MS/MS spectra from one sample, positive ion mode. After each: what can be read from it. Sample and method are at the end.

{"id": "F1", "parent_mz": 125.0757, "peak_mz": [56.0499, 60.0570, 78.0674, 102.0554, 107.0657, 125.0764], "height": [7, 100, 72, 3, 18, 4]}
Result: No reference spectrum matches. Formula: undetermined. Mass differences fit H2O to 107.0657. RT = 11.3 min CE 53.

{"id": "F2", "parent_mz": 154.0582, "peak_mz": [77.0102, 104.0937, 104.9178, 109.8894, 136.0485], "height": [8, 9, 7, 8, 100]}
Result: Best ion formula, uncertain: C4H9N3NaO2+. Confidence 0.52. RT = 11.3 min CE 53.
Assigned peaks: 136.0485 C4H7N3NaO+ (H2O lost)
Ranked candidates for C4H9N3O2 [M+Na]+: Creatine, CN(CC(=O)O)C(=N)N, p=0.34; none of these, p=0.66

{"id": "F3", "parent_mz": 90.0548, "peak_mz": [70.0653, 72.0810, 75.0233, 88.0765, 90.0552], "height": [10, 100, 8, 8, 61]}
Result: Best ion formula, uncertain: C3H8NO2+. Much of the strong signal is not assigned to this ion. RT = 11.4 min CE 53.

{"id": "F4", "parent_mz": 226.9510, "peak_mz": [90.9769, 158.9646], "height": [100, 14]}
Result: Likely salt cluster ion: C3HO4F3Na3+. A better scan would help confirm this. Confidence 0.95. RT = 11.4 min CE 53.

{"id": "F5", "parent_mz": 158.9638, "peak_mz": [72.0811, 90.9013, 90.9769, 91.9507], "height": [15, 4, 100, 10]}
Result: Reads as inorganic or metal-containing ion. Confidence 0.65. RT = 11.4 min CE 53.

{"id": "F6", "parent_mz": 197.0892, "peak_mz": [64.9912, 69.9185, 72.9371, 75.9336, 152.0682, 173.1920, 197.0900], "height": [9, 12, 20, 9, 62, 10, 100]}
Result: Best ion formula, uncertain: C7H14N2NaO3+. A better scan would help confirm this. Confidence 0.86. RT = 11.3 min CE 53.
Assigned peaks: 152.0682 C6H11NNaO2+ (CH3NO lost); 197.0900 C7H14N2NaO3+ precursor
Ranked candidates for C7H14N2O3 [M+Na]+: N-Alpha-Acetyl-Ornithine, CC(=O)NC(CCCN)C(=O)O, p=0.08; N-epsilon-Formyl-L-lysine, NC(CCCCNC=O)C(=O)O, p=0.03; none of these, p=0.89

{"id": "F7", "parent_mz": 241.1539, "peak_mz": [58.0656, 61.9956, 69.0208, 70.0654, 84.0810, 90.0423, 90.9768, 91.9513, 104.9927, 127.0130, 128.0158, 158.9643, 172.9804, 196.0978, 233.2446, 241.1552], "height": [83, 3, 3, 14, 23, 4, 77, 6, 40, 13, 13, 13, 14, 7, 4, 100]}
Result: The ion is C12H21N2O3+. A better scan would help confirm this. The spectrum may be mixed. RT = 11.4 min CE 53.

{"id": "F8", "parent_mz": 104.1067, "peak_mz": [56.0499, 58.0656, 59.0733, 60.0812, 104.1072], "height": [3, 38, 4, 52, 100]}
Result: [M]+ of C5H14NO; a weak lead is Choline, C[N+](C)(C)CCO or something close to it. Likely class: Organonitrogen compounds. Confidence 0.62. RT = 11.3 min CE 53.
Assigned peaks: 56.0499 C3H6N+ (C2H8O lost); 58.0656 C3H8N+ (C2H6O lost); 60.0812 C3H10N+ (C2H4O lost); 104.1072 C5H14NO+ precursor
Ranked candidates for C5H14NO [M]+: Choline, C[N+](C)(C)CCO, p=0.47; none of these, p=0.53

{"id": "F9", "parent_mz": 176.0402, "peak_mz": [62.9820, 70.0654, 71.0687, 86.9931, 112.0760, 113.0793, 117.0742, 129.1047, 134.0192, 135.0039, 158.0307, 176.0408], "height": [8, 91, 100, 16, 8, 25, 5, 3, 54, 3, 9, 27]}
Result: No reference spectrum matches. Formula: undetermined. RT = 11.4 min CE 53.

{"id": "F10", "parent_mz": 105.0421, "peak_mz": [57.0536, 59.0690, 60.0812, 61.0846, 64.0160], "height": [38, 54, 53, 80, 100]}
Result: Best ion formula, uncertain: C4H6N2Na+. RT = 11.3 min CE 53.

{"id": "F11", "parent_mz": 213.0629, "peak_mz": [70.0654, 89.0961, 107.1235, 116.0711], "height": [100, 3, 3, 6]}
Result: Likely formula C7H14N2O3 ([M+K]+, ion C7H14KN2O3+). Likely class: Carboxylic acids and derivatives. This ion alone may not settle the call. Confidence 0.88. RT = 11.3 min CE 53.
Assigned peaks: 70.0654 C4H8N+; 116.0711 C5H10NO2+ (C2H4KNO lost)

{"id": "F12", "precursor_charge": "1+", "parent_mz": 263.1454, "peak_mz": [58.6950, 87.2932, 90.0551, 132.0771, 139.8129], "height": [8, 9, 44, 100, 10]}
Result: The ion is C8H19N6O4+. Likely class: Carboxylic acids and derivatives. Confidence 1.00. RT = 11.4 min CE 53.
Assigned peaks: 90.0551 C3H8NO2+; 132.0771 C4H10N3O2+

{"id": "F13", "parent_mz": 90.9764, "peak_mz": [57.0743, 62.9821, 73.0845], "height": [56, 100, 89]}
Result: Reads as inorganic or metal-containing ion. A better scan would help confirm this. Confidence 0.78. The spectrum may be mixed. RT = 11.4 min CE 53.

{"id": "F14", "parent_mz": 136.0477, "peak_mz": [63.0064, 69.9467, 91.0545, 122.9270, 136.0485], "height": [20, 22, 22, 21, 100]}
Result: Best ion formula, uncertain: C4H7N3NaO+. This ion alone may not settle the call. RT = 11.4 min CE 53.

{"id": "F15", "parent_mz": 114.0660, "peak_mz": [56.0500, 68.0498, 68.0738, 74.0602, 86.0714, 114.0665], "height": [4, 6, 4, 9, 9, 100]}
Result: Likely formula C4H7N3O ([M+H]+, ion C4H8N3O+). Confidence 0.86. RT = 11.3 min CE 53.
Assigned peaks: 56.0500 C3H6N+ (CH2N2O lost); 74.0602 C3H8NO+ (CN2 lost); 86.0714 C3H8N3+ (CO lost); 114.0665 C4H8N3O+ precursor
Ranked candidates for C4H7N3O [M+H]+: 5,6-dihydro-2H-1,2,4-triazine-1-carbaldehyde, O=CN1CCN=CN1, p=0.12; Creatinine, CN1CC(=O)NC1=N, p=0.08; 2,3-dimethyl-1H-1,2,4-triazol-5-one, Cc1nc(=O)[nH]n1C, p=0.06; none of these, p=0.74

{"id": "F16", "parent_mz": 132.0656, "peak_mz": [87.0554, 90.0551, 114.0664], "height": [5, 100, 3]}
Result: [M+H]+ of C5H9NO3, probably N-acetylalanine, CC(=O)NC(C)C(=O)O. Likely class: Carboxylic acids and derivatives. Confidence 0.72. The spectrum may be mixed. RT = 11.3 min CE 53.
Assigned peaks: 90.0551 C3H8NO2+ (C2H2O lost)
Ranked candidates for C5H9NO3 [M+H]+: N-acetylalanine, CC(=O)NC(C)C(=O)O, p=0.72; none of these, p=0.28

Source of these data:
Organism: Rattus norvegicus
Instrument: Thermo Q Exactive Orbitrap
Study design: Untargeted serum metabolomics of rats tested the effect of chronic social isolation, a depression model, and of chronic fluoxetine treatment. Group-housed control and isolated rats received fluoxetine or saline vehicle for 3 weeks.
Sample metadata: health: chronic social isolation (depression model); material: serum; time: 3 weeks treatment; treatment: vehicle (saline); chromatography: HILIC; SeQuant ZIC-HILIC (150 x 2.1mm,5um)
Dataset: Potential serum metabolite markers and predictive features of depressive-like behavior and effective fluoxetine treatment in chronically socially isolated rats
